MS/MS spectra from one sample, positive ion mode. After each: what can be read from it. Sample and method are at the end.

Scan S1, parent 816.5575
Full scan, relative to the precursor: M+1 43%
strong (>30%): 184.074 [C5H15NO4P+]
medium (5-30%): 86.097 [C5H12N+]
weak (<5%): 125.001 816.549
Which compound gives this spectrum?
The ion is C47H79NO8P+. Likely class: Glycerophospholipids. This scan alone may not settle the call. Confidence 0.96. Elutes at 442 s. Energy setting: 25.

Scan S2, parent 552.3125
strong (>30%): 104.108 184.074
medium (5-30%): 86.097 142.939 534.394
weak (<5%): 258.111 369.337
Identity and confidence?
Low-mass fragments fit 104.108 C5H14NO+, 86.097 C5H12N+. Often a marker: 104.108 (choline); isomers are possible. Candidate ion formulas, none certain: C28H46N3O6S+ (score 0.21, explains 78%). The spectrum may be mixed. Elutes at 257 s. Energy setting: 25.

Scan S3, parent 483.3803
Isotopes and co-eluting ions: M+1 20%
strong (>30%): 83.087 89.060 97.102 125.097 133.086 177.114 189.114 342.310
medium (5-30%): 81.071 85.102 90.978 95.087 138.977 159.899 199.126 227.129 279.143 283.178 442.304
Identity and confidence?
Low-mass fragments fit 97.102 C7H13+, 95.087 C7H11+, 89.060 C4H9O2+, 85.102 C6H13+, 83.087 C6H11+, 81.071 C6H9+. Often a marker: 89.060 (polyethylene glycol unit); isomers are possible. Elutes at 314 s. Energy setting: 25.

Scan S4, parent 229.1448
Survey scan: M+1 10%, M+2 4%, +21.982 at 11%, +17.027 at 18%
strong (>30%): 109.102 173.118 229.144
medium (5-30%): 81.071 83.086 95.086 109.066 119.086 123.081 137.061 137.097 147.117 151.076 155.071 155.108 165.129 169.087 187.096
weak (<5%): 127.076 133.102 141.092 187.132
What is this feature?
Candidate ion formulas, none certain: C12H21O4+ (score 0.76, explains 87%). The first would be C12H20O4 as [M+H]+. Assuming C12H21O4+: fragments: 173.118 C9H17O3+, 169.087 C9H13O3+, 165.129 C11H17O+, 155.108 C9H15O2+, 155.071 C8H11O3+, 151.076 C9H11O2+, 147.117 C11H15+, 141.092 C8H13O2+, 137.097 C9H13O+, 133.102 C10H13+, 127.076 C7H11O2+, 123.081 C8H11O+, 119.086 C9H11+, 109.102 C8H13+, 109.066 C7H9O+, 95.086 C7H11+, 83.086 C6H11+, 81.071 C6H9+. Elutes at 339 s. Energy setting: 25.

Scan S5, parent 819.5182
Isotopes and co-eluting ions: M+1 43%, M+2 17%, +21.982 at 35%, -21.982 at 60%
strong (>30%): 120.967 339.291 383.257 459.250 [C21H41NaO7P+] 481.234 [C23H39NaO7P+]
medium (5-30%): 184.074 [C9H12O4+•] 195.004 [C3H9NaO6P+] 361.274 [C21H38NaO3+] 819.515 [C44H77NaO10P+ (precursor)]
weak (<5%): 86.097 185.078 441.240 463.222 481.153 760.437
Which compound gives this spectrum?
Ion C44H77NaO10P+, likely [M+Na]+ of C44H77O10P; structure open. Confidence 0.72. Elutes at 450 s. Energy setting: 25.

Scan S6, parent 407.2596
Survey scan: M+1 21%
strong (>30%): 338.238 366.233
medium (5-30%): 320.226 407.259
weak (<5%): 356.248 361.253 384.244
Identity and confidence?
Candidate ion formulas, none certain: C19H39N2O5S+ (score 0.09, explains 82%). Elutes at 195 s. Energy setting: 25.

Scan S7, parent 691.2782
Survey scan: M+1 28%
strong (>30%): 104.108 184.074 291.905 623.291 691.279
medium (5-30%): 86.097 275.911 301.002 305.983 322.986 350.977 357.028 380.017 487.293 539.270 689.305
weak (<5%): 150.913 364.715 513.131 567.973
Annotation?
Low-mass fragments fit 104.108 C5H14NO+, 86.097 C5H12N+. Often a marker: 104.108 (choline); isomers are possible. Elutes at 173 s. Energy setting: 25.

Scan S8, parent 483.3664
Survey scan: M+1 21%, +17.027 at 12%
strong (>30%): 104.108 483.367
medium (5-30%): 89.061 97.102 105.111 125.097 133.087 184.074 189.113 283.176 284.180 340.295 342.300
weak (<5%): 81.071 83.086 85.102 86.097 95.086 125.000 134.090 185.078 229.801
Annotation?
Tentatively the lipid LPC O-16:0 (C24H52NO6P, [M+H]+). What was isolated is the M+1 isotope of that ion. Confidence 0.64. Elutes at 143 s. Energy setting: 25.

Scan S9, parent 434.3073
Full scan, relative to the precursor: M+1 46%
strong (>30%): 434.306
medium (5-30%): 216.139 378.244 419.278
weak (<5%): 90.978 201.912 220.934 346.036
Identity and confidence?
Candidate ion formulas, none certain: C29H40NO2+ (score 0.23, explains 31%). Elutes at 326 s. Energy setting: 25.

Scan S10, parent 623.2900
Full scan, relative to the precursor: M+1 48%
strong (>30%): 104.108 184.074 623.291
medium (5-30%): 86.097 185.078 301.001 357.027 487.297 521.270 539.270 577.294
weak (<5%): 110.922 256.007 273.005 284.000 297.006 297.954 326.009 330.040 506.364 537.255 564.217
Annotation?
Low-mass fragments fit 104.108 C5H14NO+, 86.097 C5H12N+. Often a marker: 104.108 (choline); isomers are possible. Elutes at 173 s. Energy setting: 25.

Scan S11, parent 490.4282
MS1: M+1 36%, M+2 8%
strong (>30%): 165.092 [C10H13O2+]
medium (5-30%): 313.275
weak (<5%): 205.123 429.373 455.339
What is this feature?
[M+NH4]+ of C31H52O3; a weak lead is alpha-TOCHOPHERYL ACETATE, CC(=O)Oc1c(C)c(C)c2c(c1C)CCC(C)(CCCC(C)CCCC(C)CCCC(C)C)O2 or something close to it. Likely class: Prenol lipids. This scan alone may not settle the call. Confidence 0.51. Elutes at 331 s. Energy setting: 25.
Structure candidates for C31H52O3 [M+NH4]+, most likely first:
  alpha-TOCHOPHERYL ACETATE, CC(=O)Oc1c(C)c(C)c2c(c1C)CCC(C)(CCCC(C)CCCC(C)CCCC(C)C)O2, p=0.51
  something else, p=0.49

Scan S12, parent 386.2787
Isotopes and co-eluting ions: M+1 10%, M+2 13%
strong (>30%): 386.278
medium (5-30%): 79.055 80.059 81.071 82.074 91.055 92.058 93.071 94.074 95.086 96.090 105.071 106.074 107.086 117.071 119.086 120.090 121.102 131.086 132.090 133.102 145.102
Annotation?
Ion C25H37O3+, likely [M+H-H2O]+ of C25H38O4; structure open. What was isolated is the M+1 isotope of that ion. Confidence 0.76. Elutes at 354 s. Energy setting: 25.

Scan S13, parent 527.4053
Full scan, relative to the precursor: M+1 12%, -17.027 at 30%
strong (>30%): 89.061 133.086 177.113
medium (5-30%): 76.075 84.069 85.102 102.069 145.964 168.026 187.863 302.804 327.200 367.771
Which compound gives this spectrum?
Low-mass fragments fit 89.061 C4H9O2+, 85.102 C6H13+. Often a marker: 89.061 (polyethylene glycol unit); isomers are possible. Candidate ion formulas, none certain: C24H55N4O8+ (score 0.34, explains 72%). Elutes at 303 s. Energy setting: 25.

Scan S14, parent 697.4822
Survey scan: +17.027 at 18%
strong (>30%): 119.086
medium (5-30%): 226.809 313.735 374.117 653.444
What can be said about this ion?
Low-mass fragments fit 119.086 C9H11+. Candidate ion formulas, none certain: C41H65N2O7+ (score 0.09, explains 69%). Elutes at 427 s. Energy setting: 25.

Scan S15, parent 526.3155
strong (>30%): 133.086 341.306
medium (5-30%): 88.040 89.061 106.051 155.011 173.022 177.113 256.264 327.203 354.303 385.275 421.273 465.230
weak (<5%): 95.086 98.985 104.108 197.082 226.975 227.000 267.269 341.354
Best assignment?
The ion is C24H49NO9P+. The spectrum may be mixed. Elutes at 142 s. Energy setting: 25.

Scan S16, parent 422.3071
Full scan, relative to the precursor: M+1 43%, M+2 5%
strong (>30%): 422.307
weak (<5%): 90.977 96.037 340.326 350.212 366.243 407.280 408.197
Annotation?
Tentative composition C28H40NO2+. This scan alone may not settle the call. Elutes at 229 s. Energy setting: 25.

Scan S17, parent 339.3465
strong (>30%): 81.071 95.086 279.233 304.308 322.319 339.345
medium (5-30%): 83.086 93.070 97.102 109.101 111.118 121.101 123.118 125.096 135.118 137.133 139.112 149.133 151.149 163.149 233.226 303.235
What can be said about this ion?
The ion is C22H44NO+. What was isolated is the M+1 isotope of that ion. Confidence 0.98. The spectrum may be mixed. Elutes at 384 s. Energy setting: 25.

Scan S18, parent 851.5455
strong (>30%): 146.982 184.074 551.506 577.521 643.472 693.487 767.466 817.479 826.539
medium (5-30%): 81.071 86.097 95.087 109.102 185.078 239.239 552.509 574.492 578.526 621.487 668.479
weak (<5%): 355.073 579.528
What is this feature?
Low-mass fragments fit 109.102 C8H13+, 95.087 C7H11+, 86.097 C5H12N+, 81.071 C6H9+. Elutes at 459 s. Energy setting: 25.

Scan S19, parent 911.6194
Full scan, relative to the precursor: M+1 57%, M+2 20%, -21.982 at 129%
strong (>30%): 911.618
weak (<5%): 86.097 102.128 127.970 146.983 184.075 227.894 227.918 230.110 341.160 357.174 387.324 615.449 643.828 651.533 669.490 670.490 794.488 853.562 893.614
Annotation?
Precursor loses H2O to 893.614. Low-mass fragments fit 102.128 C6H16N+, 86.097 C5H12N+. Elutes at 472 s. Energy setting: 25.

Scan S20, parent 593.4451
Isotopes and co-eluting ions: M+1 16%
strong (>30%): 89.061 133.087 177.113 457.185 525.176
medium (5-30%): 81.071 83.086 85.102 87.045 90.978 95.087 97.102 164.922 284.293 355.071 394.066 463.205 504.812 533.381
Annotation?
Low-mass fragments fit 133.087 C6H13O3+, 97.102 C7H13+, 95.087 C7H11+, 89.061 C4H9O2+, 87.045 C4H7O2+, 85.102 C6H13+, 83.086 C6H11+, 81.071 C6H9+. Often a marker: 133.087 (polyethylene glycol unit), 89.061 (polyethylene glycol unit); isomers are possible. Candidate ion formulas, none certain: C35H61O7+ (score 0.27, explains 54%). Elutes at 290 s. Energy setting: 25.

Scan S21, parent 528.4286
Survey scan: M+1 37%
strong (>30%): 89.061 133.087 229.145 [C12H21O4+] 339.290 493.390
medium (5-30%): 85.102 [C6H13+] 101.085 102.068 109.102 [C8H13+] 159.847 173.119 [C9H17O3+] 174.049 177.113 208.239 239.947 329.815 490.388
What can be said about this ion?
Tentative composition C30H58NO6+. Likely class: Glycerolipids. This ion alone may not settle the call. Confidence 0.89. Elutes at 302 s. Energy setting: 25.

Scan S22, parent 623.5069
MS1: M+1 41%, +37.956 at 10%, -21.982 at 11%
strong (>30%): 81.071 [C6H9+] 95.086 [C7H11+] 337.275 623.509 [C41H67O4+ (precursor)]
medium (5-30%): 79.055 [C6H7+] 83.086 [C6H11+] 91.055 [C7H7+] 93.071 [C7H9+] 97.102 [C7H13+] 105.071 [C8H9+] 107.086 [C8H11+] 109.102 [C8H13+] 119.087 [C9H11+] 121.102 [C9H13+] 123.118 [C9H15+] 131.086 [C10H11+] 133.102 [C10H13+] 135.118 [C10H15+] 145.103 [C11H13+] 147.118 [C11H15+] 161.133 [C12H17+] 203.180 [C15H23+]
Identity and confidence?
The ion is C41H67O4+. Likely class: Glycerolipids. Confidence 0.97. Elutes at 427 s. Energy setting: 25.

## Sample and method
Mass spectrometer: Thermo Q Exactive Plus Orbitrap
Sample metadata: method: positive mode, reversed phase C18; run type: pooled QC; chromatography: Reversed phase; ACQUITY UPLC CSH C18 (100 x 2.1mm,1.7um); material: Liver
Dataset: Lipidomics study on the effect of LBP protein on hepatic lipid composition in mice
